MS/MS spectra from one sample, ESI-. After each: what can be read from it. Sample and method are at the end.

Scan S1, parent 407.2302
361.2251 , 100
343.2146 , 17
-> Ion formula C20H31N4O5-; adduct and structure open.
Assigned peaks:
- 361.2251 C19H29N4O3- (loss of CH2O2)
- 343.2146 C19H27N4O2- (loss of CH2O2 + H2O)

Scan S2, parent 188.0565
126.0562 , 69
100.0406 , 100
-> Ion formula C7H10NO5-; adduct and structure open.
Assigned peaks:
- 126.0562 C6H8NO2- (loss of CH2O3)
- 100.0406 C4H6NO2- (loss of C3H4O3)

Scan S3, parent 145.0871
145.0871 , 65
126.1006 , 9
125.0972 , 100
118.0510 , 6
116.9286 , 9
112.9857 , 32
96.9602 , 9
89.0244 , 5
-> Ion formula probably C7H13O3-. Much of the strong signal is not assigned to this ion.

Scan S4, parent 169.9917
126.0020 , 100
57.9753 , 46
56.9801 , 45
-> C6H4NO3S-; most likely C6H5NO3S as [M-H]-. No structure assigned.
Assigned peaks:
- 126.0020 C5H4NOS- (loss of CO2)
- 57.9753 CNS-
- 56.9801 C2HS-
Structure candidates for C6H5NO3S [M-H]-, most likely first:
- 2-acetyl-1,3-thiazole-4-carboxylic acid, CC(=O)c1nc(C(=O)O)cs1, p=0.23
- 5-acetyl-1,3-thiazole-2-carboxylic acid, CC(=O)c1cnc(C(=O)O)s1, p=0.04
- 2-acetyl-1,3-thiazole-5-carboxylic acid, CC(=O)c1ncc(C(=O)O)s1, p=0.03
- not listed, p=0.70

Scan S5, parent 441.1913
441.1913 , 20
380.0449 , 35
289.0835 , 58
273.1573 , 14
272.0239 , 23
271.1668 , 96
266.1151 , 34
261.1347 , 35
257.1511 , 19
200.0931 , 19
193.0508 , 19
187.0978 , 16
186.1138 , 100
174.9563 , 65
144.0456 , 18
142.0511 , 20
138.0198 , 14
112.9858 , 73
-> Small ions: 142.0511 C6H8NO3-.

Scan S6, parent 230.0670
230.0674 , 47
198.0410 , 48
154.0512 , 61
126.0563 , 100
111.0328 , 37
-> C9H12NO6-; most likely C9H13NO6 as [M-H]-. No structure assigned. Likely class: Carboxylic acids and derivatives.
Assigned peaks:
- 230.0674 precursor
- 198.0410 C8H8NO5- (loss of CH4O)
- 154.0512 C7H8NO3- (loss of C2H4O3)
- 126.0563 C6H8NO2-
- 111.0328 C5H5NO2-•

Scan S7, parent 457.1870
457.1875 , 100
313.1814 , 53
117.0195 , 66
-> Ion formula C25H29O8-; adduct and structure open. A better scan would help confirm this.
Assigned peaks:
- 457.1875 precursor
- 313.1814 C20H25O3-
- 117.0195 C4H5O4-

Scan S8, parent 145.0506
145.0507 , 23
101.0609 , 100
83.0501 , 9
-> Ion formula C6H9O4-; adduct and structure open.
Assigned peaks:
- 145.0507 precursor
- 101.0609 C5H9O2- (loss of CO2)
- 83.0501 C5H7O- (loss of CH2O3)

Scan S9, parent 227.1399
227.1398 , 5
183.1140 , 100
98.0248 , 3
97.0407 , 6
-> C11H19N2O3-; most likely C11H20N2O3 as [M-H]-. No structure assigned.
Assigned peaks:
- 227.1398 precursor
- 183.1140 C9H15N2O2- (loss of C2H4O)
- 97.0407 C4H5N2O-

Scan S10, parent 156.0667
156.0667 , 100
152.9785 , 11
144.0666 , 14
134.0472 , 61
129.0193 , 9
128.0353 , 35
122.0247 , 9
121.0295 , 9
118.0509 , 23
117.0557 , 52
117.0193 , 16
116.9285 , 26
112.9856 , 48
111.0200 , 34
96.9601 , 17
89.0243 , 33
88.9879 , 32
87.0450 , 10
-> C7H10NO3-; most likely C7H11NO3 as [M-H]-. No structure assigned.

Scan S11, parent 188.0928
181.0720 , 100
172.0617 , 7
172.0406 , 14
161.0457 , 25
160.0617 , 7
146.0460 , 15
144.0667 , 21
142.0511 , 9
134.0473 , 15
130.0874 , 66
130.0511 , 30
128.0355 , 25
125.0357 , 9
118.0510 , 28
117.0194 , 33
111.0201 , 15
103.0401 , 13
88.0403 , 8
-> C8H14NO4-; most likely C8H15NO4 as [M-H]-. No structure assigned.
Assigned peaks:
- 172.0617 C7H10NO4- (loss of CH4)
- 160.0617 C6H10NO4- (loss of C2H4)
- 146.0460 C5H8NO4- (loss of C3H6)
- 144.0667 C6H10NO3- (loss of C2H4O)
- 142.0511 C6H8NO3- (loss of C2H6O)
- 130.0874 C6H12NO2- (loss of C2H2O2)
- 130.0511 C5H8NO3- (loss of C3H6O)
- 128.0355 C5H6NO3- (loss of C3H8O)
- 118.0510 C4H8NO3- (loss of C4H6O)
- 117.0194 C4H5O4- (loss of C4H9N)
- 103.0401 C4H7O3- (loss of C4H7NO)
- 88.0403 C3H6NO2-

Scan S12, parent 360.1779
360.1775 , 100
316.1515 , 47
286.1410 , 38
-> Ion formula C15H26N3O7-; adduct and structure open.
Assigned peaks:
- 360.1775 precursor
- 316.1515 C13H22N3O6- (loss of C2H4O)
- 286.1410 C12H20N3O5- (loss of C3H6O2)

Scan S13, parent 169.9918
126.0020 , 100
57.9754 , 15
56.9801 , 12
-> C6H4NO3S-; most likely C6H5NO3S as [M-H]-. No structure assigned.
Assigned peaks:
- 126.0020 C5H4NOS- (loss of CO2)
- 57.9754 CNS-
- 56.9801 C2HS-
Structure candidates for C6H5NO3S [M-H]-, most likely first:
- 2-acetyl-1,3-thiazole-4-carboxylic acid, CC(=O)c1nc(C(=O)O)cs1, p=0.23
- 5-acetyl-1,3-thiazole-2-carboxylic acid, CC(=O)c1cnc(C(=O)O)s1, p=0.04
- 2-acetyl-1,3-thiazole-5-carboxylic acid, CC(=O)c1ncc(C(=O)O)s1, p=0.03
- not listed, p=0.70

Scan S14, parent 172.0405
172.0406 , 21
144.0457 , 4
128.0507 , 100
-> C10H6NO2-; most likely C10H7NO2 as [M-H]-. No structure assigned.
Assigned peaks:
- 172.0406 precursor
- 128.0507 C9H6N- (loss of CO2)
Structure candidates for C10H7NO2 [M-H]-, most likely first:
- 4-quinolinecarboxylic acid, O=C(O)c1ccnc2ccccc12, p=0.17
- 2-quinolinecarboxylic acid, O=C(O)c1ccc2ccccc2n1, p=0.06
- Quinoline-3-carboxylic acid, O=C(O)c1cnc2ccccc2c1, p=0.04
- not listed, p=0.73

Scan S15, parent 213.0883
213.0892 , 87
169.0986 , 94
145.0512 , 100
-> C9H13N2O4-; most likely C9H14N2O4 as [M-H]-. No structure assigned.
Assigned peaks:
- 213.0892 precursor
- 169.0986 C8H13N2O2- (loss of CO2)
- 145.0512 C6H9O4- (loss of C3H4N2)

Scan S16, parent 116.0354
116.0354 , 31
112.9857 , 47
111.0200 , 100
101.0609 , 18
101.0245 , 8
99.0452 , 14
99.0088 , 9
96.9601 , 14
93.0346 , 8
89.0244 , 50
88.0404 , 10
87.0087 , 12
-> Ion formula probably C4H6NO3-. Much of the strong signal is not assigned to this ion.

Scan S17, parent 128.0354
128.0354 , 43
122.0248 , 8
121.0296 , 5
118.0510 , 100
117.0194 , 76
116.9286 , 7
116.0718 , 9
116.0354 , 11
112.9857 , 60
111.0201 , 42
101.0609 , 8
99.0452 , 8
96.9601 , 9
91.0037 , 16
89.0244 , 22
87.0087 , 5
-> Ion formula probably C5H6NO3-. Possibly formed in the source. Much of the strong signal is not assigned to this ion.

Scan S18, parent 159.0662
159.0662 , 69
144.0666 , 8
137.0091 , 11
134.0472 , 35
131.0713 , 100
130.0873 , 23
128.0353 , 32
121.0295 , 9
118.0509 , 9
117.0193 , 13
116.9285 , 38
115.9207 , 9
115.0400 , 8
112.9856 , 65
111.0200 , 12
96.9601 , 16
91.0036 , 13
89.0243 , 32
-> Ion formula probably C7H11O4-.

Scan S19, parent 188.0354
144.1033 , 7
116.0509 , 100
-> C10H6NO3-; most likely C10H7NO3 as [M-H]-. No structure assigned.
Assigned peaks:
- 116.0509 C8H6N- (loss of C2O3)
Structure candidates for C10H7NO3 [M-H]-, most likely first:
- 3-Indoleglyoxylic acid, O=C(O)C(=O)c1c[nH]c2ccccc12, p=0.34
- not listed, p=0.66

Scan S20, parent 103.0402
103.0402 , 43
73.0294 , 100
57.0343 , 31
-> Ion formula C4H7O3-; adduct and structure open.
Assigned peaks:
- 103.0402 precursor
- 73.0294 C3H5O2- (loss of CH2O)
- 57.0343 C3H5O- (loss of CH2O2)

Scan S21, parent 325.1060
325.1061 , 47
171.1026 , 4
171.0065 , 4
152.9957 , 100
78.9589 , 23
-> C12H22O8P-; most likely C12H23O8P as [M-H]-. No structure assigned.
Assigned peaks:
- 325.1061 precursor
- 171.1026 C9H15O3-
- 152.9957 C3H6O5P-
- 78.9589 O3P-

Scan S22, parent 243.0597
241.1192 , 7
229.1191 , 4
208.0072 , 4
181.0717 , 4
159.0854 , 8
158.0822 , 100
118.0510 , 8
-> Small ions: 118.0510 C4H8NO3-.

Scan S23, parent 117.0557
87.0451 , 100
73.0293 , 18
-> Ion formula C5H9O3-; adduct and structure open.
Assigned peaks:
- 87.0451 C4H7O2- (loss of CH2O)
- 73.0293 C3H5O2- (loss of C2H4O)

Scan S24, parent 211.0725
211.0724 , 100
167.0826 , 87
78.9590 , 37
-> C9H11N2O4-; most likely C9H12N2O4 as [M-H]-. No structure assigned.
Assigned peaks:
- 211.0724 precursor
- 167.0826 C8H11N2O2- (loss of CO2)

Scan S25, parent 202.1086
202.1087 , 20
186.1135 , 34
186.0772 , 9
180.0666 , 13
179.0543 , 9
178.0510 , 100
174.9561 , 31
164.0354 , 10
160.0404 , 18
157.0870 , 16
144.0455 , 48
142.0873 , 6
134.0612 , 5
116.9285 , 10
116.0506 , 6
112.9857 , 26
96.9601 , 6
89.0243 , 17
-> Ion formula probably C9H16NO4-. A better scan would help confirm this. Much of the strong signal is not assigned to this ion.
